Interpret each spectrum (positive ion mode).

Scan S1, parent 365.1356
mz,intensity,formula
69.0711,4,C5H9+
81.0690,14,C6H9+
83.0860,9,C6H11+
91.0536,6,C7H7+
93.0703,10,C7H9+
95.0863,21,C7H11+
105.0330,6,C7H5O+
105.0698,13,C8H9+
107.0853,17,C8H11+
109.1004,20,C8H13+
119.0854,6,C9H11+
121.1005,14,C9H13+
123.1170,13,C9H15+
131.0851,4,C10H11+
133.0999,17,
135.1163,16,C10H15+
137.1314,5,C10H17+
145.0999,9,C11H13+
147.1160,33,C11H15+
149.1331,13,C11H17+
159.1171,14,C12H15+
161.1311,29,
163.1476,9,C12H19+
173.1301,7,
175.1457,9,
187.1508,5,
189.1623,5,
201.1653,5,
203.1786,6,
213.1607,5,
214.1730,4,
215.1789,7,
229.1964,4,
243.0963,9,C13H16NaO3+
257.2289,5,
365.1360,100,C20H22NaO5+ (precursor)
What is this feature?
Best ion formula, uncertain: C20H22NaO5+. A better scan would help confirm this. Retention time: 9.9 min.

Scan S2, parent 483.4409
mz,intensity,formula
83.0859,17,C6H11+
95.0853,11,C7H11+
97.1002,18,C7H13+
101.0578,8,C5H9O2+
107.0858,12,C8H11+
109.1020,17,C8H13+
111.0798,8,C7H11O+
121.0999,15,C9H13+
123.1168,12,C9H15+
135.1165,33,C10H15+
136.1180,6,
137.1308,6,C10H17+
139.1125,12,C9H15O+
149.1328,22,C11H17+
151.1509,9,
153.1285,12,C10H17O+
163.1462,23,C12H19+
165.1633,6,C12H21+
167.1422,8,C11H19O+
167.1801,7,C12H23+
177.1650,9,
183.1743,17,C12H23O+
195.1724,9,C13H23O+
199.1709,7,
201.1846,75,C12H25O2+
202.1889,11,
209.1885,8,C14H25O+
219.1946,32,C12H27O3+
247.2407,32,C18H31+
248.2445,10,
265.2532,100,C18H33O+
266.2561,27,
283.2630,12,C18H35O2+
447.4171,9,C30H55O2+ (2 H2O lost)
481.2695,6,
481.4205,28,
Annotation?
Ion C30H59O4+, likely [M+H]+ of C30H58O4; structure open. Class: Fatty Acyls. A better scan would help confirm this. Retention time: 10.7 min.
Structure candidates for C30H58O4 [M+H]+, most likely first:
- 10-dodecanoyloxyoctadecanoic acid, CCCCCCCCCCCC(=O)OC(CCCCCCCC)CCCCCCCCC(=O)O, p=0.15
- 12-dodecanoyloxyoctadecanoic acid, CCCCCCCCCCCC(=O)OC(CCCCCC)CCCCCCCCCCC(=O)O, p=0.07
- 11-dodecanoyloxyoctadecanoic acid, CCCCCCCCCCCC(=O)OC(CCCCCCC)CCCCCCCCCC(=O)O, p=0.04
- FAHFA 30:0, CCCCCCCCCCCC(=O)OC(CCCCCCCCC)CCCCCCCC(=O)O, p=0.03
- 13-dodecanoyloxyoctadecanoic acid, CCCCCCCCCCCC(=O)OC(CCCCC)CCCCCCCCCCCC(=O)O, p=0.03
- other, p=0.68

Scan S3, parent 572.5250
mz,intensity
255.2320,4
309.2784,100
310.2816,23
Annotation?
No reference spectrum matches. Candidate ion formulas, none certain: C34H70NO5+, score 0.74. The first would be C34H66O5 as [M+NH4]+. If C34H70NO5+: main product ions: 309.2784 C20H37O2+, 255.2320 C16H31O2+. Retention time: 11.2 min.

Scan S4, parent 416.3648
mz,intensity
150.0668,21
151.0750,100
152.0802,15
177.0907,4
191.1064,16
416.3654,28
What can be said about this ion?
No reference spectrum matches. Candidate ion formulas, none certain: C26H46N3O+, score 0.10. Retention time: 10.4 min.

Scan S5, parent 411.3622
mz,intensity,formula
81.0714,4,
93.0695,3,C7H9+
95.0860,8,C7H11+
97.0653,3,C6H9O+
97.1002,4,C7H13+
107.0854,11,C8H11+
109.1009,6,C8H13+
111.1167,3,C8H15+
119.0862,5,C9H11+
121.1019,8,C9H13+
123.1164,6,C9H15+
133.0647,4,C9H9O+
133.1004,6,C10H13+
135.1162,16,C10H15+
143.0850,3,C11H11+
145.1013,4,C11H13+
147.1144,4,C11H15+
149.0950,7,C10H13O+
149.1320,9,C11H17+
157.1004,5,C12H13+
159.1168,4,C12H15+
161.0957,16,C11H13O+
162.0971,3,
163.1099,8,C11H15O+
163.1478,9,C12H19+
171.1160,4,C13H15+
175.1103,12,C12H15O+
177.1650,6,
189.1276,4,C13H17O+
191.1789,5,C14H23+
215.1431,3,C15H19O+
253.1961,3,C19H25+
275.2740,14,C20H35+
408.4179,5,
409.3464,31,
411.3628,100,C29H47O+ (precursor)
What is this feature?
Ion C29H47O+, likely [M+H]+ of C29H46O; structure open. Class: Steroids and steroid derivatives. A better scan would help confirm this. Retention time: 10.6 min.
Structure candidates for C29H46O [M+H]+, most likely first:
- Stigmasta-4,6-dien-3-one, CCC(CCC(C)C1CCC2C3C=CC4=CC(=O)CCC4(C)C3CCC12C)C(C)C, p=0.32
- Stigmasta-3,5-dien-7-one, CCC(CCC(C)C1CCC2C3C(=O)C=C4C=CCCC4(C)C3CCC12C)C(C)C, p=0.06
- other, p=0.62

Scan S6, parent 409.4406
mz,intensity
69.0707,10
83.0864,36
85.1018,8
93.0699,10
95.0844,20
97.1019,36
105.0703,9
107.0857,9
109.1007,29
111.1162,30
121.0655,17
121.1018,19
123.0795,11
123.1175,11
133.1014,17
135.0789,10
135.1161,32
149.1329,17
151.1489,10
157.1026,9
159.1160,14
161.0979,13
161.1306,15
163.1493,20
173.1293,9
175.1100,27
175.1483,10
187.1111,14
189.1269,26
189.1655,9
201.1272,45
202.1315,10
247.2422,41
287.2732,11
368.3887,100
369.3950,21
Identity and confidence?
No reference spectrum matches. No confident formula. Fragments with one fitting formula: 151.1489 C11H19+, 149.1329 C11H17+, 123.1175 C9H15+, 121.1018 C9H13+, 111.1162 C8H15+, 107.0857 C8H11+, 97.1019 C7H13+, 93.0699 C7H9+, 85.1018 C6H13+, 83.0864 C6H11+, 69.0707 C5H9+. Retention time: 10.4 min.

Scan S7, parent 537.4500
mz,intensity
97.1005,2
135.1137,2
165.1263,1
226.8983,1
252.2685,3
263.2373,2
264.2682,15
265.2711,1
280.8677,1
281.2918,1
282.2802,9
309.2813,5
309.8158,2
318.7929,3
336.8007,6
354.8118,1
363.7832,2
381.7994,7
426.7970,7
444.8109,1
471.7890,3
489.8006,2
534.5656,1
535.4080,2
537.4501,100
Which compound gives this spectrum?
Best ion formula, uncertain: C31H62NaO5+. This ion alone may not settle the call. Retention time: 10.8 min.

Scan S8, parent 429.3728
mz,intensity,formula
136.0876,4,
137.0955,4,C9H13O+
149.0961,6,C10H13O+
163.1114,7,C11H15O+
164.0828,24,
165.0905,100,C10H13O2+
166.0942,10,
177.0904,9,C11H13O2+
191.1064,8,C12H15O2+
205.1219,13,C13H17O2+
219.1371,4,C14H19O2+
429.3727,7,C29H49O2+ (precursor)
Identity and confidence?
Ion C29H49O2+, likely [M+H]+ of C29H48O2; structure open. Class: Prenol lipids. Retention time: 10.6 min.
Structure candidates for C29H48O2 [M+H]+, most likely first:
- C=C(C)CCCC(C)CCCC(C)CCCC1(C)CCc2c(C)c(O)c(C)c(C)c2O1, p=0.30
- C=C(C)C(CCC(C)CCCC(C)C)CCC1(C)CCc2c(C)c(O)c(C)c(C)c2O1, p=0.03
- other, p=0.67

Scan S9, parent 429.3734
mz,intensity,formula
95.0851,4,C7H11+
109.1007,4,C8H13+
121.1016,5,C9H13+
137.0959,5,C9H13O+
139.0764,4,C8H11O2+
149.0953,15,C10H13O+
151.0753,5,C9H11O2+
159.1172,4,C12H15+
163.1111,18,C11H15O+
165.0908,100,C10H13O2+
166.0945,10,
167.0708,8,
175.1112,7,C12H15O+
177.0903,19,C11H13O2+
177.1261,5,C12H17O+
191.1067,18,C12H15O2+
205.1207,14,C13H17O2+
219.1376,12,C14H19O2+
233.1526,8,C15H21O2+
429.3736,21,C29H49O2+ (precursor)
What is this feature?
The ion is C29H49O2+. Class: Prenol lipids. A better scan would help confirm this. Retention time: 10.2 min.
Structure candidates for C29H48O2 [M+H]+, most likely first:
- C=C(C)CCCC(C)CCCC(C)CCCC1(C)CCc2c(C)c(O)c(C)c(C)c2O1, p=0.30
- C=C(C)C(CCC(C)CCCC(C)C)CCC1(C)CCc2c(C)c(O)c(C)c(C)c2O1, p=0.03
- other, p=0.67

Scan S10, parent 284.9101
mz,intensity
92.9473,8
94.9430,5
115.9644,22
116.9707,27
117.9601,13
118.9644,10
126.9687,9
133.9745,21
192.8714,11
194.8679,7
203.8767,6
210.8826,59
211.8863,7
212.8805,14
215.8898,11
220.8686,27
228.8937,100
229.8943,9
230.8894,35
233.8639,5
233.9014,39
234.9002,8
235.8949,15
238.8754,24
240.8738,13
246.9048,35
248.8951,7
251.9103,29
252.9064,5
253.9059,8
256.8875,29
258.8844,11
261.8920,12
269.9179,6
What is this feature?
Reads as inorganic or metal-containing ion. Retention time: 11.1 min.

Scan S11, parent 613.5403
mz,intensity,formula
95.0846,10,C7H11+
109.1012,8,C8H13+
121.0992,4,C9H13+
135.1154,4,C10H15+
149.1311,6,C11H17+
239.2368,7,C16H31O+
247.2406,5,C18H31+
265.2536,9,C18H33O+
307.2632,46,C20H35O2+
308.2671,9,
309.2768,6,C20H37O2+
313.2736,86,C19H37O3+
314.2768,17,
339.2896,63,C21H39O3+
340.2958,14,
577.5189,100,C37H69O4+ (2 H2O lost)
578.5237,39,
579.5253,9,
Identity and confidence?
[M+H]+ of C37H72O6; a weak lead is CCCCCCCCCCCCCCCC(=O)OC(CCCCCCCCCCC)CCCCCC(=O)OCC(O)CO or something close to it. Retention time: 10.8 min.

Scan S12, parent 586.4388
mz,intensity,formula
362.1842,7,C20H29NO3P+
418.2506,35,C24H37NO3P+
419.2486,7,
474.3119,100,C28H45NO3P+
475.3171,32,
530.3743,60,C32H53NO3P+ (C4H8 lost)
531.3787,21,
532.3824,4,
583.4802,8,
586.4385,18,C36H61NO3P+ (precursor)
What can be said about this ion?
Ion C36H61NO3P+, likely [M+H]+ of C36H60NO3P; structure open. Class: Benzene and substituted derivatives. Retention time: 10.8 min.
Structure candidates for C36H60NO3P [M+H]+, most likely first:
- CCCCN(CCCC)P(=O)(Oc1ccc(C(C)(C)C)cc1C(C)(C)C)Oc1ccc(C(C)(C)C)cc1C(C)(C)C (in silico), p=0.11
- CC(C)(C)c1cc(C(C)(C)C)c(OP(N)(=O)Oc2c(C(C)(C)C)cc(C(C)(C)C)cc2C(C)(C)C)c(C(C)(C)C)c1 (in silico), p=0.03
- other, p=0.86

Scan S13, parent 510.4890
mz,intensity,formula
224.2390,4,
236.2365,26,C16H30N+
237.2393,8,
252.2691,12,C17H34N+
254.2508,7,
264.2688,100,C18H34N+
265.2709,17,
282.2792,16,C18H36NO+
283.2803,4,
Best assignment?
Tentatively the lipid Cer 32:1;O2 (C32H63NO3, [M+H]+). Retention time: 10.3 min.

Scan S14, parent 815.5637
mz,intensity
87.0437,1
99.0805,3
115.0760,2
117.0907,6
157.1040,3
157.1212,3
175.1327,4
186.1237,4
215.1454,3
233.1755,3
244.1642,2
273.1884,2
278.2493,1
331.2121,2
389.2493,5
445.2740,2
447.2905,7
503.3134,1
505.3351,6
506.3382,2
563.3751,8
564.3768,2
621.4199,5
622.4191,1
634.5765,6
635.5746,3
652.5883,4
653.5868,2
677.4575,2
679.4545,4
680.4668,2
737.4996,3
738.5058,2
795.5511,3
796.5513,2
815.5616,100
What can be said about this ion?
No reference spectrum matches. No confident formula. Mass differences fit HF to 795.5511. Fragments with one fitting formula: 87.0437 C4H7O2+. Retention time: 9.9 min.

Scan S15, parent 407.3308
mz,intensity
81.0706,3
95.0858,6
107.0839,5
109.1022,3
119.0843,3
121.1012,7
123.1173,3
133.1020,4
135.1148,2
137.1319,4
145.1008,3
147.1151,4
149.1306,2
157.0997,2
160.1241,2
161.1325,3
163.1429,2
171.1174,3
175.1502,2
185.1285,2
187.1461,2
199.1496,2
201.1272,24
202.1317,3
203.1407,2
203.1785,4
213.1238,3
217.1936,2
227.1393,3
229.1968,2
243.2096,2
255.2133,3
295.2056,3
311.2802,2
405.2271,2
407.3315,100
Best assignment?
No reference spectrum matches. No confident formula. Fragments with one fitting formula: 123.1173 C9H15+, 121.1012 C9H13+, 109.1022 C8H13+, 95.0858 C7H11+, 81.0706 C6H9+. Retention time: 10.0 min.

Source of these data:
Sample origin: Homo sapiens
Instrument: maXis
Preparation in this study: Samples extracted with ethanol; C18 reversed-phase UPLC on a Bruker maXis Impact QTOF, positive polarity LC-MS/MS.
Method: C18 RP-UPLC maXis Impact positive mode
Clinical group: healthy late preterm infant
Material: feces
